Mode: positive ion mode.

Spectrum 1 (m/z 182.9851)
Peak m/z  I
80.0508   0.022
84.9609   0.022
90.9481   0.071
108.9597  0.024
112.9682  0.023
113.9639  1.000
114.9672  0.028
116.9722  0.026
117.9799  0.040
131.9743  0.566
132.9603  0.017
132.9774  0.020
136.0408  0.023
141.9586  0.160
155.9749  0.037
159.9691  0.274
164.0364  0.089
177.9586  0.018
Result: Reads as inorganic or metal-containing ion. (p = 0.80). Eluted at 1.5 min.

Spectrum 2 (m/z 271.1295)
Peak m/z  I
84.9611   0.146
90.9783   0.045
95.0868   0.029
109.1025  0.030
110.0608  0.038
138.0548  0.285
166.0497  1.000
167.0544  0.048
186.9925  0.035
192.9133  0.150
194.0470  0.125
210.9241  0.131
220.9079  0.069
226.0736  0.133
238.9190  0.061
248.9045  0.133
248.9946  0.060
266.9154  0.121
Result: Neutral losses: C2H7N to 226.0736. Fragments: 166.0497 C8H8NO3+, 138.0548 C7H8NO2+. Best ion formula, uncertain: C12H19N2O5+. (p = 0.74). Eluted at 1.5 min.

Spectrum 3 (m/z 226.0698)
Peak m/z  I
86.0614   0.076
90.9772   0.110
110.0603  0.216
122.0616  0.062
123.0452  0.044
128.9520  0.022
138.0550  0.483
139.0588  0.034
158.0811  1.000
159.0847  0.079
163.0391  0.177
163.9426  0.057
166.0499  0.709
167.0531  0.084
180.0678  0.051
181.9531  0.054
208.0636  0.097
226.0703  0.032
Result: Neutral losses: C2H4O2 to 166.0499. Best ion formula, uncertain: C10H12NO5+. A better scan would help confirm this. (p = 0.71). Eluted at 1.5 min.
Possible structures for C10H11NO5 [M+H]+ (probability): HM2BOA, COc1ccc2c(c1OC)OC(O)C(=O)N2, p=16%; COc1c(CO)ccc2c1OC(O)C(=O)N2, p=3%; other, p=81%

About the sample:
Organism or sample type: Zea mays
Instrument: Q-Exactive
Sample: method: Q-Exactive LC-MS/MS
Study: 3D-Maize I
MassIVE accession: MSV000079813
